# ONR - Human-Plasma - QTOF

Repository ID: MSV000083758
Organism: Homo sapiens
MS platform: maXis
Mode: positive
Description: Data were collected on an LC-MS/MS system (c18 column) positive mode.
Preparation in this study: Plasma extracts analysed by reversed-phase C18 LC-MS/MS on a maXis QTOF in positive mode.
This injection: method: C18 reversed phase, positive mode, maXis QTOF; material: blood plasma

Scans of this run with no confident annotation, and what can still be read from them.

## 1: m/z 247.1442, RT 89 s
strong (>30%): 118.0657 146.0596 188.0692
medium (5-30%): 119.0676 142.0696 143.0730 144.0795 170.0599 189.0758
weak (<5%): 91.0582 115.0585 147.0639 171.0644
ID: Tentative composition C14H19N2O2+. This spectrum alone may not be enough to confirm it. Estimated probability 0.82.
Peak formulas, by exact mass: 170.0599 C11H8NO+ (loss of C3H11NO) | 146.0596 C9H8NO+ | 143.0730 C10H9N+• | 118.0657 C8H8N+

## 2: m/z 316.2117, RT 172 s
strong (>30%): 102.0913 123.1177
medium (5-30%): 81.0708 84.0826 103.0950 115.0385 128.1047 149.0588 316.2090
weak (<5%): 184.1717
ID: Tentative composition C16H30NO5+. This spectrum alone may not be enough to confirm it. Estimated probability 0.82.
Peak formulas, by exact mass: 316.2090 precursor | 149.0588 C9H9O2+ | 115.0385 C5H7O3+ | 102.0913 C5H12NO+

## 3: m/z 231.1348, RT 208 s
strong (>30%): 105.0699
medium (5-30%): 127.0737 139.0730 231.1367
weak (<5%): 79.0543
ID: [M+H]+ of C11H14N6; best candidate, uncertain: 2-N-[(2-methylphenyl)methyl]-1,3,5-triazine-2,4,6-triamine, Cc1ccccc1CNc1nc(N)nc(N)n1. Estimated probability 0.51.
Chance of each structure for C11H14N6 [M+H]+: 2-N-[(2-methylphenyl)methyl]-1,3,5-triazine-2,4,6-triamine, Cc1ccccc1CNc1nc(N)nc(N)n1: 0.51 | 2-N-[(4-methylphenyl)methyl]-1,3,5-triazine-2,4,6-triamine, Cc1ccc(CNc2nc(N)nc(N)n2)cc1: 0.04 | other: 0.45

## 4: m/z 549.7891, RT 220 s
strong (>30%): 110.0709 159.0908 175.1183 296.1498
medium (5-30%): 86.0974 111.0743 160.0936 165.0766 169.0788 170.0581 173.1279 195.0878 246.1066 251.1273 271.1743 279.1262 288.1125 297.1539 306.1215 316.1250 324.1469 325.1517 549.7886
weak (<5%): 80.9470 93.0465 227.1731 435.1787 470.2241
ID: Fragments with one fitting formula: 159.0908 C10H11N2+, 110.0709 C5H8N3+. Possible markers: 159.0908 (tryptophan immonium), 110.0709 (histidine immonium).

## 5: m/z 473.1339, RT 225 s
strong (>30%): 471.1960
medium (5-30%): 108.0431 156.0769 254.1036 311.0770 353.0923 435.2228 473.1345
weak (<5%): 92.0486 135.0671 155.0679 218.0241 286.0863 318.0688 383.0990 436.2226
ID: Likely formula C18H24N4O9S ([M+H]+, ion C18H25N4O9S+). Much of the strong signal is not assigned to this ion.

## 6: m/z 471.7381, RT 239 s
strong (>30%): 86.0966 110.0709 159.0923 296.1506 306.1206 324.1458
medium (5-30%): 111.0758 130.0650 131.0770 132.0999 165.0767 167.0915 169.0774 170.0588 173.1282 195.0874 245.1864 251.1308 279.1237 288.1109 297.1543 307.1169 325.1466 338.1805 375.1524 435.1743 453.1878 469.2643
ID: Fragments with one fitting formula: 173.1282 C8H17N2O2+, 130.0650 C9H8N+, 110.0709 C5H8N3+, 86.0966 C5H12N+. Possible markers: 110.0709 (histidine immonium), 86.0966 (leucine or isoleucine immonium).

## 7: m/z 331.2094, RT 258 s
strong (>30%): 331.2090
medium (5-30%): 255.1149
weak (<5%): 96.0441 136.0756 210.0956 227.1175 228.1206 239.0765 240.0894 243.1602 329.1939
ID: Fragments with one fitting formula: 136.0756 C8H10NO+, 96.0441 C5H6NO+.

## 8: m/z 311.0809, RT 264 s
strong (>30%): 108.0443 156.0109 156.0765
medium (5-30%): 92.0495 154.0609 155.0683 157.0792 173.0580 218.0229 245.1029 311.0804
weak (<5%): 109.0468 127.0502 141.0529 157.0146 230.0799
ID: Likely Sulfadimethoxine, COc1cc(NS(=O)(=O)c2ccc(N)cc2)nc(OC)n1 (C12H14N4O4S, [M+H]+). Class: Benzene and substituted derivatives. Estimated probability 0.79.
Chance of each structure for C12H14N4O4S [M+H]+: Sulfadimethoxine, COc1cc(NS(=O)(=O)c2ccc(N)cc2)nc(OC)n1: 0.79 | sulphamoprine, COc1cc(OC)nc(NS(=O)(=O)c2ccc(N)cc2)n1: 0.09 | Sulfadoxine, COc1ncnc(NS(=O)(=O)c2ccc(N)cc2)c1OC: 0.05 | other: 0.07
Peak formulas, by exact mass: 311.0804 precursor | 245.1029 C12H13N4O2+ (loss of H2O2S) | 218.0229 C6H8N3O4S+ (piece *S(=O)(=O)Nc1cc(OC)nc(OC)n1) | 156.0765 C6H10N3O2+ (piece *Nc1cc(OC)nc(OC)n1) | 156.0109 C6H6NO2S+ (piece *S(=O)(=O)c1ccc(N)cc1) | 154.0609 C6H8N3O2+ (piece *Nc1cc(OC)nc(OC)n1) | 108.0443 C6H6NO+ | 92.0495 C6H6N+ (piece *c1ccc(N)cc1)

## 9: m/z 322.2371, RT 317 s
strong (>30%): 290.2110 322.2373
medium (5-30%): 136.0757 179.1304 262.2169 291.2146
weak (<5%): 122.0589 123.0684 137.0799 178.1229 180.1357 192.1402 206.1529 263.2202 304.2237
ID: [M+H]+ of C19H31NO3; a weak lead is methyl 12-(5-hydroxy-6-methyl-2-pyridinyl)dodecanoate, COC(=O)CCCCCCCCCCCc1ccc(O)c(C)n1 or something close to it. Estimated probability 0.51.
Chance of each structure for C19H31NO3 [M+H]+: methyl 12-(5-hydroxy-6-methyl-2-pyridinyl)dodecanoate, COC(=O)CCCCCCCCCCCc1ccc(O)c(C)n1: 0.27 | other: 0.73
Peak formulas, by exact mass: 322.2373 precursor | 290.2110 C18H28NO2+ (loss of CH4O) | 262.2169 C17H28NO+ (loss of C2H4O2) | 179.1304 C11H17NO+• | 178.1229 C11H16NO+ | 136.0757 C8H10NO+ | 122.0589 C7H8NO+

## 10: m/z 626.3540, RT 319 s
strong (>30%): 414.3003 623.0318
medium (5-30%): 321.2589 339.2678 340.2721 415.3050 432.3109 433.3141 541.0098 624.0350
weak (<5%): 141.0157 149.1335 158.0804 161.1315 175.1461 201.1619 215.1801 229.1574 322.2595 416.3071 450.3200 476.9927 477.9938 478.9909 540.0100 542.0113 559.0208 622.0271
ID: Likely formula C32H51NO11 ([M+H]+, ion C32H52NO11+).

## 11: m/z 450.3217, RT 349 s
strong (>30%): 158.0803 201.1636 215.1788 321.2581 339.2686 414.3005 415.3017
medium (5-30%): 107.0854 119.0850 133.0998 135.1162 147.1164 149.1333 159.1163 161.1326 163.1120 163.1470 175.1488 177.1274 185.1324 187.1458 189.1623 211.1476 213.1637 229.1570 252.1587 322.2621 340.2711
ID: Likely Glycoursodeoxycholic acid, CC(CCC(=O)NCC(=O)O)C1CCC2C3C(O)CC4CC(O)CCC4(C)C3CCC12C (C26H43NO5, [M+H]+). Class: Steroids and steroid derivatives. Estimated probability 0.83.
Chance of each structure for C26H43NO5 [M+H]+: Glycoursodeoxycholic acid, CC(CCC(=O)NCC(=O)O)C1CCC2C3C(O)CC4CC(O)CCC4(C)C3CCC12C: 0.83 | glycodeoxycholic acid, CC(CCC(=O)NCC(=O)O)C1CCC2C3CCC4CC(O)CCC4(C)C3CC(O)C12C: 0.03 | other: 0.14
Peak formulas, by exact mass: 414.3005 C26H40NO3+ (loss of 2 H2O) | 339.2686 C24H35O+ | 321.2581 C24H33+ | 252.1587 C14H22NO3+ | 215.1788 C16H23+ | 213.1637 C16H21+ | 211.1476 C16H19+ | 201.1636 C15H21+ | 185.1324 C14H17+ | 177.1274 C12H17O+ | 175.1488 C13H19+ | 163.1470 C12H19+ | 163.1120 C11H15O+ | 161.1326 C12H17+ | 159.1163 C12H15+ | 158.0803 C7H12NO3+ (piece *C(C)CCC(=O)NCC(=O)O) | 149.1333 C11H17+ | 147.1164 C11H15+ | 135.1162 C10H15+ | 119.0850 C9H11+ | 107.0854 C8H11+

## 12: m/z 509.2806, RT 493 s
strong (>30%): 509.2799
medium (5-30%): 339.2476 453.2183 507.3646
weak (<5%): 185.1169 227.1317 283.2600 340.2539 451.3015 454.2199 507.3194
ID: Tentative composition C29H43NaO4P+. This ion alone may not settle the call.

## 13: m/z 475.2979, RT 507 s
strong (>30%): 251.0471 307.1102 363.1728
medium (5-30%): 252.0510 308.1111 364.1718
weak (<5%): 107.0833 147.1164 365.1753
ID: Likely formula C28H43O4P ([M+H]+, ion C28H44O4P+). Class: Organic phosphoric acids and derivatives. Estimated probability 0.90.
Chance of each structure for C28H43O4P [M+H]+: bis(2,4-ditert-butylphenyl) hydrogen phosphate, CC(C)(C)c1ccc(OP(=O)(O)Oc2ccc(C(C)(C)C)cc2C(C)(C)C)c(C(C)(C)C)c1: 0.30 | bis(2,6-ditert-butylphenyl) hydrogen phosphate, CC(C)(C)c1cccc(C(C)(C)C)c1OP(=O)(O)Oc1c(C(C)(C)C)cccc1C(C)(C)C: 0.07 | CC(C)(C)CC(C)(C)c1ccc(OP(=O)(O)Oc2ccc(C(C)(C)CC(C)(C)C)cc2)cc1: 0.04 | bis(3,5-ditert-butylphenyl) hydrogen phosphate, CC(C)(C)c1cc(OP(=O)(O)Oc2cc(C(C)(C)C)cc(C(C)(C)C)c2)cc(C(C)(C)C)c1: 0.03 | other: 0.56
Peak formulas, by exact mass: 363.1728 C20H28O4P+ | 307.1102 C16H20O4P+ | 251.0471 C12H12O4P+ | 147.1164 C11H15+

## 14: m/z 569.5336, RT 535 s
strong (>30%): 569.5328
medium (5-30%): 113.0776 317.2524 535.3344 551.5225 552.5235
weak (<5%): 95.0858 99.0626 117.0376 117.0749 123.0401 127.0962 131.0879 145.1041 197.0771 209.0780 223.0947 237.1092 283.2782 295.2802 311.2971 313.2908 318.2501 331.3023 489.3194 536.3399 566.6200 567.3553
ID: Neutral losses: H2O to 551.5225. Fragments with one fitting formula: 95.0858 C7H11+.

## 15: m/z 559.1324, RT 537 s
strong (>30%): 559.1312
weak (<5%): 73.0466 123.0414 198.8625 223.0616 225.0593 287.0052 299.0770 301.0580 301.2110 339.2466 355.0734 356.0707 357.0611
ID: Reads as siloxane background ion. A better scan would help confirm this. Estimated probability 0.93.

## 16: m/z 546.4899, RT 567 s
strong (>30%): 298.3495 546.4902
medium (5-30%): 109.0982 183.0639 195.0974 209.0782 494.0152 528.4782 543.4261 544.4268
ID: Tentative composition C35H64NO3+. A better scan would help confirm this.

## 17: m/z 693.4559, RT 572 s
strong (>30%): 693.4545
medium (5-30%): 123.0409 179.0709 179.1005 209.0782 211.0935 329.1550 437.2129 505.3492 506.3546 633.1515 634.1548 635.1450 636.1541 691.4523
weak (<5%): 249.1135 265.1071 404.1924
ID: Ion formula C37H66NaO10+; adduct and structure open. A better scan would help confirm this.

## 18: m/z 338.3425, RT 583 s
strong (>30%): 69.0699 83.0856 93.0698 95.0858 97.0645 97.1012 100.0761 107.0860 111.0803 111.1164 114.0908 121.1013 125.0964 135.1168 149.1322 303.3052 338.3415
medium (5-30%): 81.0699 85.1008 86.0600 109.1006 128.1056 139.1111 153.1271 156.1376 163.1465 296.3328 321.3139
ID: Likely formula C22H43NO ([M+H]+, ion C22H44NO+). Estimated probability 0.96.
Peak formulas, by exact mass: 338.3415 precursor | 321.3139 C22H41O+ (loss of NH3) | 303.3052 C22H39+ (loss of H2O + NH3) | 156.1376 C9H18NO+ | 153.1271 C10H17O+ | 149.1322 C11H17+ | 139.1111 C9H15O+ | 135.1168 C10H15+ | 125.0964 C8H13O+ | 121.1013 C9H13+ | 114.0908 C6H12NO+ | 111.1164 C8H15+ | 111.0803 C7H11O+ | 109.1006 C8H13+ | 107.0860 C8H11+ | 100.0761 C5H10NO+ | 97.1012 C7H13+ | 97.0645 C6H9O+ | 95.0858 C7H11+ | 93.0698 C7H9+ | 86.0600 C4H8NO+ | 85.1008 C6H13+ | 83.0856 C6H11+ | 81.0699 C6H9+ | 69.0699 C5H9+

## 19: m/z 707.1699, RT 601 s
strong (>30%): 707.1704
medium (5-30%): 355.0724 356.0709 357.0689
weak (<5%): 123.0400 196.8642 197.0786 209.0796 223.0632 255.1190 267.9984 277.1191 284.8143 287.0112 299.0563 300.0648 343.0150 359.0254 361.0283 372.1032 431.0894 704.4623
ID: Reads as siloxane background ion. A better scan would help confirm this. Estimated probability 0.92.
